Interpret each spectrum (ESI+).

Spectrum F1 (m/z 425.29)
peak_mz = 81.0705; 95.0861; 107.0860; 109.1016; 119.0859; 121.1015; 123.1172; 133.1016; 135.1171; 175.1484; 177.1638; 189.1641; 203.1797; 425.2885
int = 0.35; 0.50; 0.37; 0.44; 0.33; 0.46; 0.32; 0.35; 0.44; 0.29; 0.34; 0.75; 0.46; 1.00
Small ions: 119.0859 C9H11+, 109.1016 C8H13+, 107.0860 C8H11+, 95.0861 C7H11+, 81.0705 C6H9+. tR 339 s.

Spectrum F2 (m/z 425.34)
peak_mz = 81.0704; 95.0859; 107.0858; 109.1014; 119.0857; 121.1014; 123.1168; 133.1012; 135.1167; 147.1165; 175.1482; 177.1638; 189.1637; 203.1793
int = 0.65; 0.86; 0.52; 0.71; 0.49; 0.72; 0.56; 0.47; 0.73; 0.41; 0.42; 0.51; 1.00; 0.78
Small ions: 119.0857 C9H11+, 109.1014 C8H13+, 107.0858 C8H11+, 95.0859 C7H11+, 81.0704 C6H9+. tR 340 s.

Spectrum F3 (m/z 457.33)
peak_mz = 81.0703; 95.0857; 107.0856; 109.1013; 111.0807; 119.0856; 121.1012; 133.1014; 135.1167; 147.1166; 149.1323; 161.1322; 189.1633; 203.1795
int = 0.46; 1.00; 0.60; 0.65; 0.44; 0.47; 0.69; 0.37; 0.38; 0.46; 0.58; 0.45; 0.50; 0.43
Small ions: 119.0856 C9H11+, 111.0807 C7H11O+, 109.1013 C8H13+, 107.0856 C8H11+, 95.0857 C7H11+, 81.0703 C6H9+. tR 340 s.

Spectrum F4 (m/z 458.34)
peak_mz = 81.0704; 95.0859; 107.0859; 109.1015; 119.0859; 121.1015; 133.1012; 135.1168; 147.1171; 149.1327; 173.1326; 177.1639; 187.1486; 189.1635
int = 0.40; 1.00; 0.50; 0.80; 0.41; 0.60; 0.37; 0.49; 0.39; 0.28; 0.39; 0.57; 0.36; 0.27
Small ions: 173.1326 C13H17+, 119.0859 C9H11+, 109.1015 C8H13+, 107.0859 C8H11+, 95.0859 C7H11+, 81.0704 C6H9+. tR 341 s.

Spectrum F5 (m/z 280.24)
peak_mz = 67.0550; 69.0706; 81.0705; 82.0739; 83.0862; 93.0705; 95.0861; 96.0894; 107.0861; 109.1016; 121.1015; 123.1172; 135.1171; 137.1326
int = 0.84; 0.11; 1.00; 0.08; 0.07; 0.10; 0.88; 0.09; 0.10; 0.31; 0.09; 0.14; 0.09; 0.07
Small ions: 137.1326 C10H17+, 109.1016 C8H13+, 107.0861 C8H11+, 95.0861 C7H11+, 93.0705 C7H9+, 83.0862 C6H11+, 81.0705 C6H9+, 69.0706 C5H9+, 67.0550 C5H7+. tR 342 s.

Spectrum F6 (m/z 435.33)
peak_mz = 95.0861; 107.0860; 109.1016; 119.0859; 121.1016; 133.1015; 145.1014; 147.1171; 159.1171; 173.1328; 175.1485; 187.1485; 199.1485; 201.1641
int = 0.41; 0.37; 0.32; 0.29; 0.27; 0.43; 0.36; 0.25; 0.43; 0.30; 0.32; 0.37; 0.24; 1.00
Small ions: 173.1328 C13H17+, 119.0859 C9H11+, 109.1016 C8H13+, 107.0860 C8H11+, 95.0861 C7H11+. tR 342 s.

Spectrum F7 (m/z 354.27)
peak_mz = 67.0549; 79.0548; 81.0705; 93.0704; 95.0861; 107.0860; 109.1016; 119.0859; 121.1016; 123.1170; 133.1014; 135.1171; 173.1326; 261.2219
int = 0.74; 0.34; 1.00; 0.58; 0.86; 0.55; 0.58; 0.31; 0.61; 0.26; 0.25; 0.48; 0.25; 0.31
Tentative composition C21H37O4+. What was isolated is the M+1 isotope of that ion. tR 343 s.

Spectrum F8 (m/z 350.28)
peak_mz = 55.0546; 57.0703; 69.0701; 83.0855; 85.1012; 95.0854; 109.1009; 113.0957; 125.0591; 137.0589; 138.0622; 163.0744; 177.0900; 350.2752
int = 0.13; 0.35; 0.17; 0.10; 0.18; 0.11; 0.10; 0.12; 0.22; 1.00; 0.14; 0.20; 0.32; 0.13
Small ions: 109.1009 C8H13+, 95.0854 C7H11+, 85.1012 C6H13+, 83.0855 C6H11+, 69.0701 C5H9+, 57.0703 C4H9+, 55.0546 C4H7+. tR 345 s.

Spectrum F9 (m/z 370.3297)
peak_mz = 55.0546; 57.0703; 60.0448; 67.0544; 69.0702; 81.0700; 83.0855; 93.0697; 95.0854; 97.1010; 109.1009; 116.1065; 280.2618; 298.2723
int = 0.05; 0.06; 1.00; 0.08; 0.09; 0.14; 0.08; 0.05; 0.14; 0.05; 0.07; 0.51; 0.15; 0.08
Small ions: 109.1009 C8H13+, 97.1010 C7H13+, 95.0854 C7H11+, 93.0697 C7H9+, 83.0855 C6H11+, 81.0700 C6H9+, 69.0702 C5H9+, 67.0544 C5H7+, 60.0448 C2H6NO+, 57.0703 C4H9+, 55.0546 C4H7+. tR 345 s.

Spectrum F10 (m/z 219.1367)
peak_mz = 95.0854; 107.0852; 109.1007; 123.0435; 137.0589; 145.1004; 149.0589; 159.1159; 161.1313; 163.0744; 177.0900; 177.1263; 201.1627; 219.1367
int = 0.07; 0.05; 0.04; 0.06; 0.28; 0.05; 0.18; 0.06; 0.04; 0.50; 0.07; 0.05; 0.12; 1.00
Small ions: 109.1007 C8H13+, 107.0852 C8H11+, 95.0854 C7H11+. tR 345 s.

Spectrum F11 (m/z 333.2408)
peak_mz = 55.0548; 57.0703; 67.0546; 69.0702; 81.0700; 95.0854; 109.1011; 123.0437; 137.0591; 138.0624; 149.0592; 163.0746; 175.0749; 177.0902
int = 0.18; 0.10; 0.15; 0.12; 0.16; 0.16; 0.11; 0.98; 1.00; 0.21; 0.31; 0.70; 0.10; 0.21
Small ions: 109.1011 C8H13+, 95.0854 C7H11+, 81.0700 C6H9+, 69.0702 C5H9+, 67.0546 C5H7+, 57.0703 C4H9+, 55.0548 C4H7+. tR 346 s.

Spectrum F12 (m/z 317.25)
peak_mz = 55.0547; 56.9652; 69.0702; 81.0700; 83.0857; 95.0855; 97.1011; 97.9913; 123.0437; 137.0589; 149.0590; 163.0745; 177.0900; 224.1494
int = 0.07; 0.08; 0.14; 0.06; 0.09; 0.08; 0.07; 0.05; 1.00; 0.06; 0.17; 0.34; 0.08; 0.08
Small ions: 97.1011 C7H13+, 95.0855 C7H11+, 83.0857 C6H11+, 81.0700 C6H9+, 69.0702 C5H9+, 55.0547 C4H7+. tR 346 s.

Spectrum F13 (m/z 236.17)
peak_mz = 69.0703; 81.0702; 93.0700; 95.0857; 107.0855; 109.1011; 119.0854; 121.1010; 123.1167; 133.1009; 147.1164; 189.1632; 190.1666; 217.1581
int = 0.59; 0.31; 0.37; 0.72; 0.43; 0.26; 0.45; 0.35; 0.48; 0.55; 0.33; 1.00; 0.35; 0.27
Not annotated. tR 347 s.

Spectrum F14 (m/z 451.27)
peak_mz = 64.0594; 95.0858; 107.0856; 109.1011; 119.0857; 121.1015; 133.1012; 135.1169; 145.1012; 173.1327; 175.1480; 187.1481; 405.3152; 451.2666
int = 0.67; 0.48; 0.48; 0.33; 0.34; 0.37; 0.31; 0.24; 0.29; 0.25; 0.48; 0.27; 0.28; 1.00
Small ions: 173.1327 C13H17+, 119.0857 C9H11+, 109.1011 C8H13+, 107.0856 C8H11+, 95.0858 C7H11+. tR 347 s.

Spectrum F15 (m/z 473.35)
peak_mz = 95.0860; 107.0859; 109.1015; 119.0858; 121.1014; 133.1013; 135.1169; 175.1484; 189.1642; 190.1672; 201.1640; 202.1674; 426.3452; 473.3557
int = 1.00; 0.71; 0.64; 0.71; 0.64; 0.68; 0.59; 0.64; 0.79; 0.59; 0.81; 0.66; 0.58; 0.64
Small ions: 119.0858 C9H11+, 109.1015 C8H13+, 107.0859 C8H11+, 95.0860 C7H11+. tR 349 s.

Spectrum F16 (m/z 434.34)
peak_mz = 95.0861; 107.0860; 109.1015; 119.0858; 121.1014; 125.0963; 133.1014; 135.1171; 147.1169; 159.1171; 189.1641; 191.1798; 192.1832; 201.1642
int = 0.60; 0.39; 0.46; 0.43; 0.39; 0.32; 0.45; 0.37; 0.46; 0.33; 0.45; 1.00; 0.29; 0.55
Small ions: 125.0963 C8H13O+, 119.0858 C9H11+, 109.1015 C8H13+, 107.0860 C8H11+, 95.0861 C7H11+. tR 350 s.

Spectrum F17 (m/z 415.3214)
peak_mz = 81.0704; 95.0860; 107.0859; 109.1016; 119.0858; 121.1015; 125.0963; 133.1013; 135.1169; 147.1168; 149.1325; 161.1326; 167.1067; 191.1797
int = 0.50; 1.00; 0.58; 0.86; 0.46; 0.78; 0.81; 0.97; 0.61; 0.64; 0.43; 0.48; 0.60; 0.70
Small ions: 125.0963 C8H13O+, 119.0858 C9H11+, 109.1016 C8H13+, 107.0859 C8H11+, 95.0860 C7H11+, 81.0704 C6H9+. tR 350 s.

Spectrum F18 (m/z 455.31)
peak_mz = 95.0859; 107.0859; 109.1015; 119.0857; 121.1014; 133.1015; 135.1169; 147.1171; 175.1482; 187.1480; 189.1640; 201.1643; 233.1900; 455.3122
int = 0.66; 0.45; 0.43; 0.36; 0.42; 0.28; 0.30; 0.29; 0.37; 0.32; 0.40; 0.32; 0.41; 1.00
Small ions: 119.0857 C9H11+, 109.1015 C8H13+, 107.0859 C8H11+, 95.0859 C7H11+. tR 351 s.

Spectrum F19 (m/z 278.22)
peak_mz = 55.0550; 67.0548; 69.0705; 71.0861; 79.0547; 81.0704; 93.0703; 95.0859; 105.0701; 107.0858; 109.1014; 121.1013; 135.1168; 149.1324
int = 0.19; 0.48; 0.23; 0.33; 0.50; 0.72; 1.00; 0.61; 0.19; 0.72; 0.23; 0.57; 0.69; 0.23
The ion is C18H29O2+. What was isolated is the M+1 isotope of that ion. tR 351 s.

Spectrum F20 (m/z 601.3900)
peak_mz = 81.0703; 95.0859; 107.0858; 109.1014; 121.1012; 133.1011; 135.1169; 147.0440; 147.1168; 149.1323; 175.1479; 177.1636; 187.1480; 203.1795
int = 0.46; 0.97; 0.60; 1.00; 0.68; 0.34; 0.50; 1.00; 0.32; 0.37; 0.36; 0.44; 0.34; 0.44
Small ions: 109.1014 C8H13+, 107.0858 C8H11+, 95.0859 C7H11+, 81.0703 C6H9+. tR 352 s.

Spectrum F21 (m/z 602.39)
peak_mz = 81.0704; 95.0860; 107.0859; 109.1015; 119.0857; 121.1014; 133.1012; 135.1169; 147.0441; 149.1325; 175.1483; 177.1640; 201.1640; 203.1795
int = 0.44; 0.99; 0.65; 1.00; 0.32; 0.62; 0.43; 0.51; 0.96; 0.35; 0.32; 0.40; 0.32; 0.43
Tentative composition C39H53O5+. What was isolated is the M+1 isotope of that ion. tR 353 s.

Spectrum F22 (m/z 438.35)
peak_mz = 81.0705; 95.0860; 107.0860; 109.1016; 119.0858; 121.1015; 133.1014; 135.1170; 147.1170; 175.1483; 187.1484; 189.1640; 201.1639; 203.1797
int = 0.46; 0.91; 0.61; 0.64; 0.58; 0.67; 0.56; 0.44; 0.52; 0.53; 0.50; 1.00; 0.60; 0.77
Small ions: 119.0858 C9H11+, 109.1016 C8H13+, 107.0860 C8H11+, 95.0860 C7H11+, 81.0705 C6H9+. tR 353 s.

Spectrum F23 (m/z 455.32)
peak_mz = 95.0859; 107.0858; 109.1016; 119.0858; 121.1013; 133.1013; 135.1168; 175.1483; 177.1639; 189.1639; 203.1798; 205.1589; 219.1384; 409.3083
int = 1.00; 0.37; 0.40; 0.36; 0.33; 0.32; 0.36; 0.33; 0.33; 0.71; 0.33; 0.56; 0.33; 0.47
Small ions: 119.0858 C9H11+, 109.1016 C8H13+, 107.0858 C8H11+, 95.0859 C7H11+. tR 354 s.

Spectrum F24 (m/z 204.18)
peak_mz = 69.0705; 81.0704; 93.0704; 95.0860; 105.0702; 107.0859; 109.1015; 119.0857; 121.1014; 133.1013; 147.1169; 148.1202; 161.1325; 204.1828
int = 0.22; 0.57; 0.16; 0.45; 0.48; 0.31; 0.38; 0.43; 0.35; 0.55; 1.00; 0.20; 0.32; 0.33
Unknown. tR 356 s.

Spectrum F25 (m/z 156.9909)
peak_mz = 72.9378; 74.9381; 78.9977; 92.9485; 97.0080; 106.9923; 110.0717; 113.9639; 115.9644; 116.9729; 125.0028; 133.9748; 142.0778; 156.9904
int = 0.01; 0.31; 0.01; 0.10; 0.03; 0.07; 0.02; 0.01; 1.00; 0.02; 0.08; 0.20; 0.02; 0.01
Likely inorganic or metal-containing ion. tR 356 s.

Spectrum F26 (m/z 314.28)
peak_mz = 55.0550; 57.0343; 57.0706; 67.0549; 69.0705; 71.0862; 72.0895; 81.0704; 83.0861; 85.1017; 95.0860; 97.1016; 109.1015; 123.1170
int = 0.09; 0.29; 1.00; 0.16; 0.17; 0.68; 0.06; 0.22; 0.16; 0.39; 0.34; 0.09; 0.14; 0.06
Small ions: 109.1015 C8H13+, 97.1016 C7H13+, 95.0860 C7H11+, 85.1017 C6H13+, 83.0861 C6H11+, 81.0704 C6H9+, 71.0862 C5H11+, 69.0705 C5H9+, 67.0549 C5H7+, 57.0706 C4H9+, 57.0343 C3H5O+, 55.0550 C4H7+. tR 358 s.

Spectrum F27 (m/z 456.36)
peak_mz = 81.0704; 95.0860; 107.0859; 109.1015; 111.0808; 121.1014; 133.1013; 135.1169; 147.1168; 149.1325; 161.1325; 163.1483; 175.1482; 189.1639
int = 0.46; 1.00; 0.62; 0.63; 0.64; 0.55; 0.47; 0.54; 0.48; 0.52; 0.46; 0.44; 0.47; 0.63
Small ions: 163.1483 C12H19+, 111.0808 C7H11O+, 109.1015 C8H13+, 107.0859 C8H11+, 95.0860 C7H11+, 81.0704 C6H9+. tR 360 s.

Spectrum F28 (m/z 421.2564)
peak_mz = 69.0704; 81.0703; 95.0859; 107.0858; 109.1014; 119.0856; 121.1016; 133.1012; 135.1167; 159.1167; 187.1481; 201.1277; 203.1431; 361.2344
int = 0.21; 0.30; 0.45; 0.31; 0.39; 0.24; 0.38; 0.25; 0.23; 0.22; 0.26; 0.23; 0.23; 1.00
Small ions: 119.0856 C9H11+, 109.1014 C8H13+, 107.0858 C8H11+, 95.0859 C7H11+, 81.0703 C6H9+, 69.0704 C5H9+. tR 360 s.

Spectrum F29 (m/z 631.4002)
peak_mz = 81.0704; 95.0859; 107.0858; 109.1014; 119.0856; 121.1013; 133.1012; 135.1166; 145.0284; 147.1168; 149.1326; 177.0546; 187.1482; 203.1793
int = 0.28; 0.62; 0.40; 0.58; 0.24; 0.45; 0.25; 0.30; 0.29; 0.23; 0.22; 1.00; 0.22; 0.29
Small ions: 119.0856 C9H11+, 109.1014 C8H13+, 107.0858 C8H11+, 95.0859 C7H11+, 81.0704 C6H9+. tR 360 s.

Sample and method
Organism: Euphorbiaceae
Mass spectrometer: Q-Exactive Plus
Study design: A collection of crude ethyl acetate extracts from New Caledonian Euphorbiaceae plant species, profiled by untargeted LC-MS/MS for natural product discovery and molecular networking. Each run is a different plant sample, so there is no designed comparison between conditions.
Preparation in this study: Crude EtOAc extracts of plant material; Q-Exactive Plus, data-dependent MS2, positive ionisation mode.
Extract: ethyl acetate
Method: Q-Exactive Plus, ddMS2, positive mode
Material: plant crude extract
Setting: New Caledonia
Project: New Caledonian Euphorbiaceae part1
Tags: euphorbiaceae, new-caledonia
